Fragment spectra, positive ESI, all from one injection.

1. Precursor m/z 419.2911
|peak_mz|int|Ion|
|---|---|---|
|177.0550|1000|C10H9O3+|
|145.0287|476|C9H5O2+|
|119.0840|267||
|243.2446|260||
|226.2164|167|C14H28NO+|
|178.0587|140||
|120.0889|108||
|273.2223|72|C19H29O+|
|255.2151|57||
|149.0229|55|C8H5O3+|
|137.0607|55||
|146.0291|49||
|357.2028|49||
|149.0612|48||
|417.2613|48||
|327.2285|48|C17H31N2O4+ (C7H8 lost)|
|147.1176|45|C11H15+|
|135.1165|40|C10H15+|
Call: Ion C24H39N2O4+, likely [M+H]+ of C24H38N2O4; structure open. tR 6.3 min.

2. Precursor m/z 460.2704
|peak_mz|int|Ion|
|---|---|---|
|119.0852|1000|C9H11+|
|135.0808|568|C9H11O+|
|107.0858|127|C8H11+|
|120.0883|91||
|129.0550|80|C6H9O3+|
|136.0842|58||
|147.0639|43||
|111.0444|42|C6H7O2+|
Call: Ion formula probably C26H38NO6+. This scan alone may not settle the call. tR 6.3 min.

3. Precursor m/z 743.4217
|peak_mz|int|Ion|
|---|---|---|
|129.0545|1000|C6H9O3+|
|271.2422|964|C20H31+|
|147.0652|561|C6H11O4+|
|417.3014|491|C26H41O4+|
|85.0283|479|C4H5O2+|
|149.1337|402||
|135.1171|365|C10H15+|
|272.2472|355||
|215.1802|295|C16H23+|
|269.2248|291||
|239.0941|275||
|418.3033|271||
|145.1026|266||
|161.1320|265|C12H17+|
|381.2800|252|C26H37O2+|
|399.2862|249||
|293.1214|238||
|121.1014|226|C9H13+|
Call: Ion C38H63O14+, likely [M+H]+ of C38H62O14; structure open. Class: Prenol lipids. tR 5.7 min.

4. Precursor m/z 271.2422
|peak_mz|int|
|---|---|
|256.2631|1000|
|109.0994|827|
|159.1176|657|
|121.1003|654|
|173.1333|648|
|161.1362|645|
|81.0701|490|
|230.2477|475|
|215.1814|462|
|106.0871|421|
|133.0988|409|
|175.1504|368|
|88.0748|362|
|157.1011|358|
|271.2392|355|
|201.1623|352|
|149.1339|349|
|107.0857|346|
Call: Ion formula probably C20H31+. Another ion of the same compound would help confirm this. tR 5.8 min.

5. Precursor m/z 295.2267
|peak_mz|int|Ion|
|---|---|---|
|137.0594|1000||
|147.0431|388||
|138.0636|123||
|121.1015|112|C9H13+|
|135.1171|111|C10H15+|
|119.0488|104|C8H7O+|
|109.1019|100|C8H13+|
|95.0861|94|C7H11+|
|81.0690|78|C6H9+|
|107.0865|73|C8H11+|
|133.1019|67|C10H13+|
|147.1157|47||
|148.0463|40||
Call: Ion C18H31O3+, likely [M+H]+ of C18H30O3; structure open. Class: Phenols. tR 6.2 min.

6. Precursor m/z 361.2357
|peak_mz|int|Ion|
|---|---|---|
|137.0600|1000||
|361.2342|736|C20H34NaO4+ (precursor)|
|359.2208|200||
|151.1150|91||
|122.0355|84||
|210.1857|72||
|145.0483|64||
|293.1767|63||
|161.0946|61|C9H14NaO+|
|119.0884|60||
|81.0692|56|C6H9+|
|93.0694|56|C7H9+|
|138.0617|55||
|231.1170|55||
Call: Ion formula probably C20H34NaO4+. tR 5.6 min.

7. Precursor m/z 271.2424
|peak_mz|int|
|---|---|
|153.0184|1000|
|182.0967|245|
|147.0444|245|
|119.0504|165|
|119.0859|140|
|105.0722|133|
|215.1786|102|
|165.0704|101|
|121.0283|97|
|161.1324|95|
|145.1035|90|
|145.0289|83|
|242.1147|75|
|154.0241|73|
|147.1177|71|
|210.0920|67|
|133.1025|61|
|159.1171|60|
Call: The ion is C20H31+. This scan alone may not settle the call. tR 4.9 min.

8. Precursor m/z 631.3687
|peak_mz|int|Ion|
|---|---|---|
|149.1333|1000|C11H17+|
|137.0597|464||
|151.1112|458|C10H15O+|
|269.2278|451||
|287.2360|332|C20H31O+|
|147.1170|279|C11H15+|
|121.1017|267|C9H13+|
|353.2316|263|C20H33O5+|
|159.1149|236||
|135.1181|235||
|213.1637|221|C16H21+|
|161.1331|218|C12H17+|
|109.1020|210|C8H13+|
|260.1152|210||
|133.0997|207||
|119.0857|205|C9H11+|
|107.0863|181|C8H11+|
|129.0547|180|C6H9O3+|
Call: Ion C32H55O12+, likely [M+H]+ of C32H54O12; structure open. Class: Prenol lipids. tR 5.4 min.

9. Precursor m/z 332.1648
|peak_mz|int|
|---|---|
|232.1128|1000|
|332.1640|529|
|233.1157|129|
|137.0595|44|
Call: Candidate ion formulas, none certain: C14H26N3O4S+ (64% of fragment height). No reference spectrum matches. tR 4.9 min.

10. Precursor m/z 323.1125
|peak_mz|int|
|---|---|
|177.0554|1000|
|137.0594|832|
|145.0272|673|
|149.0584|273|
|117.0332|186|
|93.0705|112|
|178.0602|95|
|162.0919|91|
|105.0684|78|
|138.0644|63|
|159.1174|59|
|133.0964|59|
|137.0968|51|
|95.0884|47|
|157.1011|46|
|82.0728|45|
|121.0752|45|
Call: Precursor loses C6H10O4 to 177.0554. Fragments with one fitting formula: 159.1174 C12H15+, 137.0968 C9H13O+, 93.0705 C7H9+. No confident formula. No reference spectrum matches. tR 5.6 min.

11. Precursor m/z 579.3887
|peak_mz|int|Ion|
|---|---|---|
|273.2218|1000|C19H29O+|
|417.3373|378|C27H45O3+|
|161.1323|200|C12H17+|
|255.2112|193|C19H27+|
|274.2251|185||
|256.2139|69||
|418.3387|69||
|145.0508|57||
Call: Likely Timosaponin a1, CC1CCC2(OC1)OC1CC3C4CCC5CC(OC6OC(CO)C(O)C(O)C6O)CCC5(C)C4CCC3(C)C1C2C or a close isomer (C33H54O8, [M+H]+). tR 5.1 min.
Possible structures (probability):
Timosaponin a1, CC1CCC2(OC1)OC1CC3C4CCC5CC(OC6OC(CO)C(O)C(O)C6O)CCC5(C)C4CCC3(C)C1C2C as [M+H]+: 18%
Asparagoside B, CC(CCC1(O)OC2CC3C4CCC5CC(O)CCC5(C)C4CCC3(C)C2C1C)COC1OC(CO)C(O)C(O)C1O as [M+H-H2O]+: 7%
other: 75%

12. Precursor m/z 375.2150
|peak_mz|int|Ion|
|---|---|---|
|375.2162|1000|C20H32NaO5+ (precursor)|
|373.2030|118||
|357.2075|107||
|107.0858|75|C8H11+|
|137.0603|74||
|93.0707|62|C7H9+|
|133.0983|61||
|95.0851|60|C7H11+|
|359.2156|59||
|120.0904|58||
|149.0628|58||
|261.1780|54||
|119.0835|53||
|123.1187|53||
|113.0589|50|C6H9O2+|
Call: Ion C20H32NaO5+, likely [M+Na]+ of C20H32O5; structure open. tR 5.4 min.
Possible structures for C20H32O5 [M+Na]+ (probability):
15-keto Prostaglandin E1, CCCCCC(=O)C=CC1C(O)CC(=O)C1CCCCCCC(=O)O: 33%
other: 67%

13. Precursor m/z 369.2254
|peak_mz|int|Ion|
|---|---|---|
|369.2249|1000|C18H34NaO6+ (precursor)|
|137.0579|126||
|367.2138|102||
|322.2363|72||
|350.2293|67||
|223.1473|67||
|367.2568|58||
|351.2389|48||
|119.0829|43||
|157.0981|43||
|133.0997|42||
|121.0631|34|C6H10NaO+|
|146.0607|33||
|131.0858|32|C10H11+|
Call: Tentatively the lipid FA 18:1;O4 (C18H34O6, [M+Na]+). Another ion of the same compound would help confirm this. tR 4.6 min.

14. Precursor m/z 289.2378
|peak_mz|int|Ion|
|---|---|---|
|95.0856|1000|C7H11+|
|135.1176|877|C10H15+|
|109.1012|782|C8H13+|
|147.1172|750|C11H15+|
|133.1012|723|C10H13+|
|121.1015|587|C9H13+|
|81.0705|523|C6H9+|
|119.0853|510|C9H11+|
|161.1331|494||
|217.1954|469|C16H25+ (H8O4 lost)|
|107.0853|405|C8H11+|
|235.2057|402|C16H27O+ (3 H2O lost)|
|83.0859|387|C6H11+|
|97.1007|345|C7H13+|
|105.0701|335|C8H9+|
|93.0706|325|C7H9+|
|123.1166|319|C9H15+|
|149.1307|251||
Call: Ion C16H33O4+, likely [M+H]+ of C16H32O4; structure open. tR 5.3 min.
Possible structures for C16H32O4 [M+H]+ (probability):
9,16-dihydroxy-palmitic acid, O=C(O)CCCCCCCC(O)CCCCCCCO: 6%
10,16-dihydroxyhexadecanoic acid, O=C(O)CCCCCCCCC(O)CCCCCCO: 5%
8,16-dihydroxyhexadecanoic acid, O=C(O)CCCCCCC(O)CCCCCCCCO: 4%
other: 85%

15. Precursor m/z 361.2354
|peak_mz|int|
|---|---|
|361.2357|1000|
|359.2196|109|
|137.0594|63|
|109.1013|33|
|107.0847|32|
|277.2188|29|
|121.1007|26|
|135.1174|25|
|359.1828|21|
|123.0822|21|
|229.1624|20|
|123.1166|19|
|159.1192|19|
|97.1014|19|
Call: Ion formula probably C20H34NaO4+. tR 5.9 min.

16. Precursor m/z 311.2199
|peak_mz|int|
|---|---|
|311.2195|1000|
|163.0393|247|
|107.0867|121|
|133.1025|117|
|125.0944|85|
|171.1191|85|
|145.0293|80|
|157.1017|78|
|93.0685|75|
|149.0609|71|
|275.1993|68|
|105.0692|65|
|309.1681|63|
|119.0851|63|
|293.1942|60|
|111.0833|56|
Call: The ion is C16H32NaO4+. Another ion of the same compound would help confirm this. tR 5.3 min.

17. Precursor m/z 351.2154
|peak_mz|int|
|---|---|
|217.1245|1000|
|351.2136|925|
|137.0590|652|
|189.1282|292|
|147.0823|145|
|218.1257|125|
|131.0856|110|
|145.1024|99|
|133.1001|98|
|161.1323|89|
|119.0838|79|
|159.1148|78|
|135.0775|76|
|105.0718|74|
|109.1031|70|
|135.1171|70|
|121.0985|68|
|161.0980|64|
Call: Fragments with one fitting formula: 161.1323 C12H17+, 135.1171 C10H15+, 131.0856 C10H11+. No confident formula. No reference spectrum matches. tR 6.4 min.

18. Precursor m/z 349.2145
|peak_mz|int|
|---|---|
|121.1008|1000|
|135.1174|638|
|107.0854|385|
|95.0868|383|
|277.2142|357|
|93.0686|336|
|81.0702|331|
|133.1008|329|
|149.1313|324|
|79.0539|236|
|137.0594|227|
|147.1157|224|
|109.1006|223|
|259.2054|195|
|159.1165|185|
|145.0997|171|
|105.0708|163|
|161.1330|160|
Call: Fragments with one fitting formula: 161.1330 C12H17+, 159.1165 C12H15+, 135.1174 C10H15+, 133.1008 C10H13+, 121.1008 C9H13+, 109.1006 C8H13+, 107.0854 C8H11+, 81.0702 C6H9+, 79.0539 C6H7+. Candidate ion formulas, none certain: C17H34O5P+ (58% of fragment height). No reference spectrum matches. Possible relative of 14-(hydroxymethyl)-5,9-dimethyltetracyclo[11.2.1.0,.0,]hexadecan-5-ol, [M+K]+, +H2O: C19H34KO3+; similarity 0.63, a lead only. tR 5.8 min.

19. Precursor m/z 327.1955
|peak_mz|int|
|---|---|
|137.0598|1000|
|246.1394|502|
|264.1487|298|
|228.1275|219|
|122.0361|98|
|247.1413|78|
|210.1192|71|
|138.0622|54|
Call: Ion C21H27O3+, likely [M+H]+ of C21H26O3; structure open. tR 6.5 min.

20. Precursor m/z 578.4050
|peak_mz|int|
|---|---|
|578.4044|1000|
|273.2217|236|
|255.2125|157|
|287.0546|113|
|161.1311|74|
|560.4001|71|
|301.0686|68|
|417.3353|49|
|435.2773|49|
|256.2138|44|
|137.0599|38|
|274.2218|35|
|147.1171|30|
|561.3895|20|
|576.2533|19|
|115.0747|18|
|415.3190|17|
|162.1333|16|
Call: The ion is C33H56NO7+. This scan alone may not settle the call. tR 4.6 min.

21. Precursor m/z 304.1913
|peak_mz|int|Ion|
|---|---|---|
|137.0594|1000||
|290.2132|204||
|221.1275|151||
|175.1228|83||
|121.1013|66|C9H13+|
|109.1023|61||
|133.1038|61||
|147.1161|59|C11H15+|
|135.1178|53|C10H15+|
|133.0783|50||
|247.0833|49||
|138.0548|46|C7H8NO2+|
|91.0539|40|C7H7+|
Call: Ion formula probably C18H26NO3+. tR 4.7 min.

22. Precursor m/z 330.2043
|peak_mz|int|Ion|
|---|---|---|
|137.0591|1000||
|330.2036|829|C18H29NNaO3+ (precursor)|
|264.1486|440||
|246.1378|323||
|138.0624|232||
|247.1401|157||
|131.0491|149|C9H7O+|
|228.1283|139||
|265.1501|107||
|122.0361|103|C7H6O2+•|
|210.1143|67||
|139.0667|47||
|229.1382|45||
|250.1257|40||
Call: [M+Na]+ of C18H29NO3; best candidate, uncertain: Dihydrocapsaicin, COc1cc(CNC(=O)CCCCCCC(C)C)ccc1O. Class: Phenols. tR 6.4 min.
Possible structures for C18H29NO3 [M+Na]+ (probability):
Dihydrocapsaicin, COc1cc(CNC(=O)CCCCCCC(C)C)ccc1O: 59%
n-vanillyldecanamide, CCCCCCCCCC(=O)NCc1ccc(O)c(OC)c1: 13%
N-[(4-hydroxy-3-methoxyphenyl)methyl]-7-methylnonanamide, CCC(C)CCCCCC(=O)NCc1ccc(O)c(OC)c1: 4%
other: 24%

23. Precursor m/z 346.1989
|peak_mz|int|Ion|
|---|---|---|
|346.1973|1000|C18H29NNaO4+ (precursor)|
|137.0596|625||
|131.0493|120|C9H7O+|
|138.0637|83||
|135.0835|78||
|133.0645|75|C9H9O+|
|320.1396|70||
|185.1121|66||
|157.1032|60||
|123.0415|54|C5H8NaO2+|
|163.0749|51|C10H11O2+|
|147.0809|50|C10H11O+|
|107.0858|48|C8H11+|
|117.0703|47|C9H9+|
|115.0558|46||
|85.0646|45|C5H9O+|
|189.0913|45|C12H13O2+|
|147.1163|44|C11H15+|
Call: Ion formula probably C18H29NNaO4+. Another ion of the same compound would help confirm this. tR 4.8 min.

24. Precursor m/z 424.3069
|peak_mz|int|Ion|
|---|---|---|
|424.3054|1000|C24H42NO5+ (precursor)|
|138.1271|210|C9H16N+|
|310.2429|181||
|406.2951|154|C24H40NO4+ (H2O lost)|
|378.2985|150||
|292.2248|138||
|210.1496|87|C12H20NO2+|
|293.2324|55|C15H33O5+|
|137.0595|53||
|311.2394|53||
|235.2062|49|C16H27O+|
|379.3072|44|C23H41NO3+•|
|135.1185|43||
|93.0682|32||
|123.1168|32|C9H15+|
Call: Ion C24H42NO5+, likely [M+H]+ of C24H41NO5; structure open. tR 5.9 min.

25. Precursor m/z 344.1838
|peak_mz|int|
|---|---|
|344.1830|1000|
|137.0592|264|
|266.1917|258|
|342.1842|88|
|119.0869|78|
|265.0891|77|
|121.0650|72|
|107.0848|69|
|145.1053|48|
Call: Ion formula probably C18H27NNaO4+. This scan alone may not settle the call. tR 4.6 min.

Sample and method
Source given for the study: food metagenome
Instrument: maXis
Extract: ethanol-water
Material: food
Method: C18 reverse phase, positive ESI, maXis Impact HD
Project: GFOP - Food - Plate1-26;28
Repository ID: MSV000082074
